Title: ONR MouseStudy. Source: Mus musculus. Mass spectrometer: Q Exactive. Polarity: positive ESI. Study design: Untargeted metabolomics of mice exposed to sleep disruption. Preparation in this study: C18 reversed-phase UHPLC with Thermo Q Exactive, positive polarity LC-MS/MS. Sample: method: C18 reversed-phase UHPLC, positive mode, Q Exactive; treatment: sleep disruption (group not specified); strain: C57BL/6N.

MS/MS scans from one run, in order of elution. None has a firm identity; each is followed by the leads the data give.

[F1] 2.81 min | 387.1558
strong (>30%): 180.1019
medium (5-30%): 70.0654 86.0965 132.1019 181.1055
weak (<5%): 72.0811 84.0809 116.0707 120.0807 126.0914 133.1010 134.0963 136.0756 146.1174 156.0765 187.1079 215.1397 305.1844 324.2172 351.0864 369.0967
Low-mass fragments fit 132.1019 C6H14NO2+, 86.0965 C5H12N+, 70.0654 C4H8N+. No confident formula. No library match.

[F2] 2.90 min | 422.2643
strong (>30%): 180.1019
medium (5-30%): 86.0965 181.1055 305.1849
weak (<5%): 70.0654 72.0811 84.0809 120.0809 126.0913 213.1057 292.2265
Best ion formula, uncertain: C22H36N3O5+. Estimated probability 0.78.
Possible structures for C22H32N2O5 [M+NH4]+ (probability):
  COC(=O)C(Cc1ccccc1)NC(=O)C1CCC(NC(=O)OC(C)(C)C)CC1 (in silico) (0.10)
  COC(=O)C(Cc1ccccc1)NC(=O)C1(NC(=O)OC(C)(C)C)CCCCC1 (0.08)
  COC(=O)C(Cc1ccccc1)NC(=O)CC1CCN(C(=O)OC(C)(C)C)CC1 (0.03)
  not listed (0.79)

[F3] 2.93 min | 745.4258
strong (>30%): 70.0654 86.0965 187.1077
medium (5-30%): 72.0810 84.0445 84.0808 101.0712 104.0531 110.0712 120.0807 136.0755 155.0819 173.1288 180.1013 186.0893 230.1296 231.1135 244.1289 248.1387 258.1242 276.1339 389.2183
Best ion formula, uncertain: C36H57N8O9+. Estimated probability 0.69.

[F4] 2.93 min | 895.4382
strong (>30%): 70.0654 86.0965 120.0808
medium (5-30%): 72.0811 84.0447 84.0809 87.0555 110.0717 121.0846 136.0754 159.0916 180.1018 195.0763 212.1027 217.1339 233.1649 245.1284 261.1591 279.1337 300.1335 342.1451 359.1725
Low-mass fragments fit 159.0916 C10H11N2+, 120.0808 C8H10N+, 86.0965 C5H12N+, 72.0811 C4H10N+, 70.0654 C4H8N+. No confident formula. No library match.

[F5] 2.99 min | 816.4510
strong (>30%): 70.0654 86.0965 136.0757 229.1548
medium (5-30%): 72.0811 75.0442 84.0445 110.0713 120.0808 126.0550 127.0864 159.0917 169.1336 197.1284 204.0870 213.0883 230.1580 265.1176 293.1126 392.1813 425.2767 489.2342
Likely formula C40H61N7O11 ([M+H]+, ion C40H62N7O11+). Class: Carboxylic acids and derivatives. Estimated probability 0.88.

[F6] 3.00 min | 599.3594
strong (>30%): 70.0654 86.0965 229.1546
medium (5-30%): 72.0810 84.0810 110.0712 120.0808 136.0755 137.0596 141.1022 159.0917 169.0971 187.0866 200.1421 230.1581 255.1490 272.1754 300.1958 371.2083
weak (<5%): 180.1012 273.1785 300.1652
Low-mass fragments fit 141.1022 C7H13N2O+, 120.0808 C8H10N+, 86.0965 C5H12N+, 72.0810 C4H10N+, 70.0654 C4H8N+. No confident formula. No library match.

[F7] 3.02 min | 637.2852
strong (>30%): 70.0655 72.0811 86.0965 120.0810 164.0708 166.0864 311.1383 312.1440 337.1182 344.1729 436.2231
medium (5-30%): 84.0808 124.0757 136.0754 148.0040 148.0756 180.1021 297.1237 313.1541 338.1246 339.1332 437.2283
Likely formula C33H40N4O9 ([M+H]+, ion C33H41N4O9+). Estimated probability 0.74.

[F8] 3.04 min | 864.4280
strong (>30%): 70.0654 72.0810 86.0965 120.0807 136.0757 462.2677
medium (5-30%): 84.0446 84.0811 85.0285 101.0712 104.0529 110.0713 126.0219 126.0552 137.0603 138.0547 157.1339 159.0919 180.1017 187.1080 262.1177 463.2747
Best ion formula, uncertain: C47H58N7O9+. Estimated probability 0.80.
